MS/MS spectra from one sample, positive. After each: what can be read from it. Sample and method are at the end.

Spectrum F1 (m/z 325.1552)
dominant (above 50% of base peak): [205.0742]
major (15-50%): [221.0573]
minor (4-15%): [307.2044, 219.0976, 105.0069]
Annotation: Composition C24H21O+; not identified further. This scan alone may not settle the call. Some main peaks are unassigned, so the spectrum may be mixed. It comes off at 10.1 min.

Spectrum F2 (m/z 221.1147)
dominant (above 50% of base peak): [221.1145 [precursor]]
major (15-50%): [193.1199 [C12H17O2+], 165.0527 [C9H9O3+]]
minor (4-15%): [193.0988, 137.0581 [C8H9O2+]]
trace (below 4%): [203.1768, 203.1406, 203.1047 [C13H15O2+], 203.0831, 179.1043 [C11H15O2+], 179.0382, 178.0748, 175.1097 [C12H15O+], 163.0725, 161.1315, 161.0940, 161.0286, 151.1099 [C10H15O+], 147.1158, 143.0475 [C10H7O+], 133.0997 [C10H13+], 125.0583 [C7H9O2+], 118.9822, 115.0529 [C9H7+], 105.0325 [C7H5O+], 91.0532 [C7H7+]]
Annotation: Ion C13H17O3+, likely [M+H]+ of C13H16O3; structure open. It comes off at 11.1 min.

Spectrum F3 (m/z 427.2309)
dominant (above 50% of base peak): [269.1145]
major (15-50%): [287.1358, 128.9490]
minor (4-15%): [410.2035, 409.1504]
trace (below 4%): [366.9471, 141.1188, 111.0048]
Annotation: Tentative formulas, best first: C23H31N4O4+ 0.46. It comes off at 11.2 min.

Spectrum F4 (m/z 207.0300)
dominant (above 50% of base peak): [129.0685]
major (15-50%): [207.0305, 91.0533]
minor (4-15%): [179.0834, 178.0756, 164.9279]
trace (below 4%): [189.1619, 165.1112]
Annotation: Fragments with one fitting formula: 91.0533 C7H7+. Commonly read as 91.0533 (benzyl or tropylium), though other structures fit. It comes off at 11.4 min.

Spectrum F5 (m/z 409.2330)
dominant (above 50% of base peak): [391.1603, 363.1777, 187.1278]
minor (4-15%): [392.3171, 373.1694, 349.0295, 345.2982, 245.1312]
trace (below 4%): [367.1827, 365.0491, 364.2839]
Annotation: Composition C26H33O4+; not identified further. This scan alone may not settle the call. Some main peaks are unassigned, so the spectrum may be mixed. It comes off at 11.6 min.

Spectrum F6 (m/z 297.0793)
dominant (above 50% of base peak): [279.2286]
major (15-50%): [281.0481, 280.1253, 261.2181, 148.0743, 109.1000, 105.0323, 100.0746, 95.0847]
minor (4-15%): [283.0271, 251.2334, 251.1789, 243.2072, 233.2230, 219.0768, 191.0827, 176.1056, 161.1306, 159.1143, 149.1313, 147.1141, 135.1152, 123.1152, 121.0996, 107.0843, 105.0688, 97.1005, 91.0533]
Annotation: Fragments with one fitting formula: 135.1152 C10H15+, 123.1152 C9H15+, 121.0996 C9H13+, 109.1000 C8H13+, 107.0843 C8H11+, 105.0688 C8H9+, 97.1005 C7H13+, 95.0847 C7H11+, 91.0533 C7H7+. It comes off at 11.6 min.

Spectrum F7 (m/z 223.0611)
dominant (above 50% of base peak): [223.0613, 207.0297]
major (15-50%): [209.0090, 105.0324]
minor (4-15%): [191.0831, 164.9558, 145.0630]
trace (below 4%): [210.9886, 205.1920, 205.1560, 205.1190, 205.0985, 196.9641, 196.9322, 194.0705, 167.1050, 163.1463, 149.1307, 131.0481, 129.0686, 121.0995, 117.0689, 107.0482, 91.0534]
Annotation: Reads as siloxane background ion. It comes off at 11.9 min.

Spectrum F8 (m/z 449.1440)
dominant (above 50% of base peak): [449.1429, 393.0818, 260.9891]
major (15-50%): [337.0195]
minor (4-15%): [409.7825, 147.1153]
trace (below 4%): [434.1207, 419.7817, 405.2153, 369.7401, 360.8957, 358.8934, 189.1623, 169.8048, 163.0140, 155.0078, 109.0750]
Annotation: Precursor loses C4H8 to 393.0818. Fragments with one fitting formula: 147.1153 C11H15+. It comes off at 12.7 min.

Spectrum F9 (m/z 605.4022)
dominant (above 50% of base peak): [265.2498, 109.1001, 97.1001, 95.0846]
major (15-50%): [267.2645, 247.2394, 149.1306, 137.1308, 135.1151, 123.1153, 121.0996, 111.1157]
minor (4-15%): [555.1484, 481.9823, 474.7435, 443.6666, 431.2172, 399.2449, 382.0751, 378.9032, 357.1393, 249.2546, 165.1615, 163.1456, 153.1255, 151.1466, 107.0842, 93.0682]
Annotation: Tentative formulas, best first: C32H61O8S+ 0.83. If right, neutral C32H60O8S, [M+H]+. Assuming C32H61O8S+: assigned ions: 267.2645 C18H35O+, 265.2498 C18H33O+, 249.2546 C18H33+, 247.2394 C18H31+, 165.1615 C12H21+, 163.1456 C12H19+, 153.1255 C10H17O+, 151.1466 C11H19+, 149.1306 C11H17+, 137.1308 C10H17+, 135.1151 C10H15+, 123.1153 C9H15+, 121.0996 C9H13+, 111.1157 C8H15+, 109.1001 C8H13+, 107.0842 C8H11+, 97.1001 C7H13+, 95.0846 C7H11+, 93.0682 C7H9+. It comes off at 12.7 min.

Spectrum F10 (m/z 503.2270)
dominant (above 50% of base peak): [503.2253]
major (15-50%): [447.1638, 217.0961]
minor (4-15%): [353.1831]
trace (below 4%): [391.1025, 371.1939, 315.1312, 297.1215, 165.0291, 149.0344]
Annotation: Precursor loses C4H8 to 447.1638. Tentative formulas, best first: C24H41O7P2+ 0.66. If right, neutral C24H40O7P2, [M+H]+. Assuming C24H41O7P2+: assigned ions: 447.1638 C20H33O7P2+, 353.1831 C19H30O4P+, 297.1215 C15H22O4P+, 217.0961 C10H18O3P+. It comes off at 13.0 min.

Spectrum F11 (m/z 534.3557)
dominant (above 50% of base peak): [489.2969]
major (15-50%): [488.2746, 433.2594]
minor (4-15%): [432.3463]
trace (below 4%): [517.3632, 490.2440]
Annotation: Precursor loses C2H7N to 489.2969. Tentative formulas, best first: C31H52NO4S+ 0.21. It comes off at 13.3 min.

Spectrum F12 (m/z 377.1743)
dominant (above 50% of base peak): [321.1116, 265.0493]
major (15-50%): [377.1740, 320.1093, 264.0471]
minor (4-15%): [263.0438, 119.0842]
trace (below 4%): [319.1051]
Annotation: Precursor loses C4H8 to 321.1116. Fragments with one fitting formula: 119.0842 C9H11+. It comes off at 13.4 min.

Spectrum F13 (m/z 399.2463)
dominant (above 50% of base peak): [199.0704 [C6H16O5P+], 143.0087 [C2H8O5P+], 98.9832 [H4O4P+]]
major (15-50%): [124.9984 [C2H6O4P+], 101.0951 [C6H13O+]]
minor (4-15%): [299.1575, 129.0531 [C6H9O3+], 111.0431 [C6H7O2+], 101.0589 [C5H9O2+]]
trace (below 4%): [343.1344, 304.2953, 243.0976, 217.0981, 193.0990, 115.0359]
Annotation: Likely Tri(butoxyethyl)phosphate, CCCCOCCOP(=O)(OCCOCCCC)OCCOCCCC or a close isomer (C18H39O7P, [M+H]+). It comes off at 14.2 min.
Possible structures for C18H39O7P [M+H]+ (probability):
  Tri(butoxyethyl)phosphate, CCCCOCCOP(=O)(OCCOCCCC)OCCOCCCC, p=0.44
  something else, p=0.56

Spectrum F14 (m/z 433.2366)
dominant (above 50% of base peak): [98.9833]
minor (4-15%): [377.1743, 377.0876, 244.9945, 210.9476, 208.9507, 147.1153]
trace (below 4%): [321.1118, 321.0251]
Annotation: Fragments with one fitting formula: 147.1153 C11H15+. Tentative formulas, best first: C19H38NaO9+ 0.13. It comes off at 14.5 min.

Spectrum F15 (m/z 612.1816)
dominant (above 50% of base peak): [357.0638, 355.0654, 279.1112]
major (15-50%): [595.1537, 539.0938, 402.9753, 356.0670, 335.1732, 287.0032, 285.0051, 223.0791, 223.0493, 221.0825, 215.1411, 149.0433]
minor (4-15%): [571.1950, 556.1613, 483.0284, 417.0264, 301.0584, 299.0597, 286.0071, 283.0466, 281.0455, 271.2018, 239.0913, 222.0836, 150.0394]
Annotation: Precursor loses NH3 to 595.1537. Fragments with one fitting formula: 149.0433 C5H9O5+. It comes off at 14.9 min.

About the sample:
Source: Homo sapiens
Mass spectrometer: LTQ Orbitrap Velos
Strain: Calu-3
Extract: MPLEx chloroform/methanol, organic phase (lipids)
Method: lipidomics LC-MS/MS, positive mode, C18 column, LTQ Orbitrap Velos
Material: cultured lung cells, lipid extract
Time: 24 h
Treatment: pandemic H1N1 influenza virus (Cal04)
Title: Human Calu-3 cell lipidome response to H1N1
